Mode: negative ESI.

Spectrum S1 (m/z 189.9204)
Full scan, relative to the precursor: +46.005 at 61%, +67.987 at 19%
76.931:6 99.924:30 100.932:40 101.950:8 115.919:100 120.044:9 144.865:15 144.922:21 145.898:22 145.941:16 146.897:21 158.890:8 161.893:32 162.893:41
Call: Reads as inorganic or metal-containing ion. RT = 25.5 min Energy setting: 21.5.

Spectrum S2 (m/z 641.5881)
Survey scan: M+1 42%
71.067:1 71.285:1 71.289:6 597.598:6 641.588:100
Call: Tentative composition C43H77O3-. RT = 25.5 min Energy setting: 21.5.

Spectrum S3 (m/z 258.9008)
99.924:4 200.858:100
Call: Reads as inorganic or metal-containing ion. A better scan would help confirm this. RT = 25.5 min Energy setting: 21.5.

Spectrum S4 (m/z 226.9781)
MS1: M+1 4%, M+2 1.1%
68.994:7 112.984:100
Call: Reads as inorganic or metal-containing ion. A better scan would help confirm this. RT = 25.5 min Energy setting: 21.5.

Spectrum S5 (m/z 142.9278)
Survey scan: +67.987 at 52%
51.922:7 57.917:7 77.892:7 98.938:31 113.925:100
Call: Reads as inorganic or metal-containing ion. RT = 25.5 min Energy setting: 21.5.

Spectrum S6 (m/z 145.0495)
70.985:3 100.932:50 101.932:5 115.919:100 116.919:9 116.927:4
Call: Reads as inorganic or metal-containing ion. The spectrum may be mixed. RT = 25.5 min Energy setting: 21.5.

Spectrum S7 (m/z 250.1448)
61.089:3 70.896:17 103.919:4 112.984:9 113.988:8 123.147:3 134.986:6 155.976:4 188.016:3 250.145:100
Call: Reads as inorganic or metal-containing ion. A better scan would help confirm this. RT = 25.5 min Energy setting: 21.5.

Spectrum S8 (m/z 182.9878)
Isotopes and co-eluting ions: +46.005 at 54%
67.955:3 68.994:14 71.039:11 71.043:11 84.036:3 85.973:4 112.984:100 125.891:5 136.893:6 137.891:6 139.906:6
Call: Reads as inorganic or metal-containing ion. A better scan would help confirm this. RT = 25.5 min Energy setting: 21.5.

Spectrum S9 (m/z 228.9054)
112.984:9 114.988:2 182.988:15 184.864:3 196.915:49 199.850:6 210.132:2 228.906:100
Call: Reads as inorganic or metal-containing ion. RT = 25.5 min Energy setting: 21.5.

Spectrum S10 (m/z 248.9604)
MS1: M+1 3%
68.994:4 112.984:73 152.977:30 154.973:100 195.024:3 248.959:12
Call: Reads as inorganic or metal-containing ion. RT = 25.5 min Energy setting: 21.5.

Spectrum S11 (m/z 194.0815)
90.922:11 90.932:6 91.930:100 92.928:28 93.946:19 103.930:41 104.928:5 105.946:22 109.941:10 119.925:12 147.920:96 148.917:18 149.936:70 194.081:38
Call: Reads as inorganic or metal-containing ion. The spectrum may be mixed. RT = 25.5 min Energy setting: 21.5.

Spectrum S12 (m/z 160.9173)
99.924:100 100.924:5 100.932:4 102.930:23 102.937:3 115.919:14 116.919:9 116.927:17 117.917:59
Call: Reads as inorganic or metal-containing ion. The spectrum may be mixed. RT = 25.5 min Energy setting: 21.5.

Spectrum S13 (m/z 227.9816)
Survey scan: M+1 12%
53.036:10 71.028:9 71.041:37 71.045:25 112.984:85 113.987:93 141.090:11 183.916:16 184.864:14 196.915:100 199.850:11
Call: Reads as inorganic or metal-containing ion. RT = 25.5 min Energy setting: 21.5.

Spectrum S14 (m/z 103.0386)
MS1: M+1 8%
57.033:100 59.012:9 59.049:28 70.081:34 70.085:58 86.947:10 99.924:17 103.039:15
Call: Mass differences fit CO2 to 59.049, CH2O2 to 57.033. No formula scored well. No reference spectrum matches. RT = 25.5 min Energy setting: 21.5.

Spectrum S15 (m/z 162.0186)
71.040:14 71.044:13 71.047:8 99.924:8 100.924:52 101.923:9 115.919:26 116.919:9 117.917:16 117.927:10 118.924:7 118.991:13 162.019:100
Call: Reads as inorganic or metal-containing ion. The spectrum may be mixed. RT = 25.5 min Energy setting: 21.5.

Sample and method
Organism or sample type: Solanum lycopersicum
MS platform: Thermo Q Exactive Plus Orbitrap
Extract: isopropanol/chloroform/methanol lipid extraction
Material: roots
Treatment: control (no waterlogging)
Strain: Moneymaker
Method: C30 reversed phase, negative mode
This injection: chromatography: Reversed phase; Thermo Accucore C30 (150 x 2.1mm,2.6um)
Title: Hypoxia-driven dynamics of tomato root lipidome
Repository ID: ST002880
